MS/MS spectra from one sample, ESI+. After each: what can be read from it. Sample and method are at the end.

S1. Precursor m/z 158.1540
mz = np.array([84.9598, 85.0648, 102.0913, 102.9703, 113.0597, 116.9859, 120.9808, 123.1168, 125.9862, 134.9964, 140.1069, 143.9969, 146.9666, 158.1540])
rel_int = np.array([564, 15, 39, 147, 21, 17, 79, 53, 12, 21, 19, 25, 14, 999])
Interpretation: Ion formula probably C9H20NO+. This scan alone may not settle the call. Eluted at 0.4 min.

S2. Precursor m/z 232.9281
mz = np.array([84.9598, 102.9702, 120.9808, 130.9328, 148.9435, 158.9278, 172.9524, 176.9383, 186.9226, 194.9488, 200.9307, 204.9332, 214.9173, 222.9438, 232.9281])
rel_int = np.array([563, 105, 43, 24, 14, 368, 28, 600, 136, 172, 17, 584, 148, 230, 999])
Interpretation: Reads as inorganic or metal-containing ion. Estimated probability 0.80. Eluted at 0.3 min.

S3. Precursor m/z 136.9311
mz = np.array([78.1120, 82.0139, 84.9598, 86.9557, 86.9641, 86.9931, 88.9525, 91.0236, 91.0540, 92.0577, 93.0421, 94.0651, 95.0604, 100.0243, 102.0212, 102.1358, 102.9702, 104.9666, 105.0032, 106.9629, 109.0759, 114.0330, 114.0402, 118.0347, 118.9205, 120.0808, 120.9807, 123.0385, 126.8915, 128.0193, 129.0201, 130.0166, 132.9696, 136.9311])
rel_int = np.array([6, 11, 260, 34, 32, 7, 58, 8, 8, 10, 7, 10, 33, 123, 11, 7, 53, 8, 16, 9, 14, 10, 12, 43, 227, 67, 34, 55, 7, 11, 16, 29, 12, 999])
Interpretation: Precursor loses H2O to 118.9205. Eluted at 0.3 min.

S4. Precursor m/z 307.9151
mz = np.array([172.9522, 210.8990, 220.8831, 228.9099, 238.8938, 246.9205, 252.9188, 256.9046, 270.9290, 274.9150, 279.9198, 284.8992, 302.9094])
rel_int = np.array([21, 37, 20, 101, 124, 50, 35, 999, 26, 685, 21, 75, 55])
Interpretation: Reads as inorganic or metal-containing ion. Estimated probability 0.80. Eluted at 0.4 min.

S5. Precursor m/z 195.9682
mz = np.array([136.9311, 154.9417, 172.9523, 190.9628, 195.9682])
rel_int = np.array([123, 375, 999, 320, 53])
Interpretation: Reads as inorganic or metal-containing ion. Estimated probability 0.80. Eluted at 0.3 min.

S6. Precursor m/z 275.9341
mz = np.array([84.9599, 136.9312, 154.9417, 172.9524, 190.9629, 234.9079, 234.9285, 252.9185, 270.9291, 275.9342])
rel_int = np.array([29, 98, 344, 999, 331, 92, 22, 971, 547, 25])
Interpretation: Reads as inorganic or metal-containing ion. This scan alone may not settle the call. Estimated probability 0.77. Eluted at 0.4 min.

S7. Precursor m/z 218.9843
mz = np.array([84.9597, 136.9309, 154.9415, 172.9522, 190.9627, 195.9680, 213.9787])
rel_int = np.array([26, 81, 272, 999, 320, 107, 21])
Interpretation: Reads as inorganic or metal-containing ion. Estimated probability 0.80. Eluted at 0.3 min.

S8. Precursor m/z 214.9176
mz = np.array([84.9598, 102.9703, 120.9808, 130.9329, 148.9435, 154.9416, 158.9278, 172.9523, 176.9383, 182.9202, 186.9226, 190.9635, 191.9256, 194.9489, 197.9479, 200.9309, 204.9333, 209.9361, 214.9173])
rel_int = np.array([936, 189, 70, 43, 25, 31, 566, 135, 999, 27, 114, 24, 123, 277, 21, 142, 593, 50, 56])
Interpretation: Reads as inorganic or metal-containing ion. Estimated probability 0.80. Eluted at 0.3 min.

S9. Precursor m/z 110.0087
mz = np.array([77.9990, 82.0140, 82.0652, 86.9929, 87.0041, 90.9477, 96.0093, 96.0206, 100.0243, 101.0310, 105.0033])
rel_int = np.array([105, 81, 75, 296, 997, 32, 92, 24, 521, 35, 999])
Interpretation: Probably not a sample metabolite as such: magnesium adduct ion, MgC3H4NO2+. Estimated probability 0.83. Eluted at 0.4 min.

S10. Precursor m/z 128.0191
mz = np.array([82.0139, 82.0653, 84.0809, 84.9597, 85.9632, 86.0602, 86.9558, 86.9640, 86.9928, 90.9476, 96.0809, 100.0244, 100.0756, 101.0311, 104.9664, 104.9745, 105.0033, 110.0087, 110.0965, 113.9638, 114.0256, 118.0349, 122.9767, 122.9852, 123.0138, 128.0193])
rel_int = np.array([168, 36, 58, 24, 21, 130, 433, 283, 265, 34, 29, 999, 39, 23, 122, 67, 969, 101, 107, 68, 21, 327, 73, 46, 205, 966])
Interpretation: Probably not a sample metabolite as such: magnesium adduct ion, MgC3H6NO3+. Estimated probability 0.73. Eluted at 0.4 min.

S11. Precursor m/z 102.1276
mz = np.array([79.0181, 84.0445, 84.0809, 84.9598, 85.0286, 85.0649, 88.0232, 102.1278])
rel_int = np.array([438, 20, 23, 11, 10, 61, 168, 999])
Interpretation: Ion formula probably C6H16N+. Eluted at 0.4 min.

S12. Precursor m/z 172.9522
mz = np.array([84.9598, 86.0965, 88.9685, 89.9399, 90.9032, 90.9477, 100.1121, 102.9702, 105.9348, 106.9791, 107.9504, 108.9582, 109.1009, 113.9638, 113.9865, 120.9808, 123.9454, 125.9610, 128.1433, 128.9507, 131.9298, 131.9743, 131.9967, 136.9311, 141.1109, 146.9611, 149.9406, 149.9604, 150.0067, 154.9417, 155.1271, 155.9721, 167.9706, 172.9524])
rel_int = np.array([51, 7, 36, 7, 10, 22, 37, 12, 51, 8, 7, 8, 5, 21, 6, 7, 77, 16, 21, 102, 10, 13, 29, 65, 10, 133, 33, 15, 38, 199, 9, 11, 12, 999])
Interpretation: Reads as inorganic or metal-containing ion. Estimated probability 0.80. Eluted at 0.4 min.

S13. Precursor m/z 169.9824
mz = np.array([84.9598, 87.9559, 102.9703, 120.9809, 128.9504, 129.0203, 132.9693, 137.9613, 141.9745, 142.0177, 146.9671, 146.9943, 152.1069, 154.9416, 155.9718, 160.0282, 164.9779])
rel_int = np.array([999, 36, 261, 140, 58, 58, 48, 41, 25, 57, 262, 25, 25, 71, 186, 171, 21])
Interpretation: Reads as inorganic or metal-containing ion. Estimated probability 0.80. Eluted at 0.4 min.

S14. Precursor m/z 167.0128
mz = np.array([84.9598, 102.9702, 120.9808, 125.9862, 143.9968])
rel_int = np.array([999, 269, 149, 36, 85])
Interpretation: Reads as inorganic or metal-containing ion. Estimated probability 0.80. Eluted at 0.4 min.

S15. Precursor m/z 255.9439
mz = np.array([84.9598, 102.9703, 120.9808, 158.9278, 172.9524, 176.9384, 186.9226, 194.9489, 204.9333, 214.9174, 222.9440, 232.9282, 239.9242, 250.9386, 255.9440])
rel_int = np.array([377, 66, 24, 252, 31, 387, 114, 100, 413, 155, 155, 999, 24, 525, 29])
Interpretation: Reads as inorganic or metal-containing ion. Estimated probability 0.80. Eluted at 0.3 min.

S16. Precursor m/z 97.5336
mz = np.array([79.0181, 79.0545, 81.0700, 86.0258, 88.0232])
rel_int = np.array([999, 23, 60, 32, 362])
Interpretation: No confident match or formula. Eluted at 0.4 min.

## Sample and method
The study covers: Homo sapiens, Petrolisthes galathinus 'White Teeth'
MS platform: Q Exactive
Sample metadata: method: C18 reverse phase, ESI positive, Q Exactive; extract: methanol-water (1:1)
Project: phase2 1000 teeth
Tags: Teeth, Stains
MassIVE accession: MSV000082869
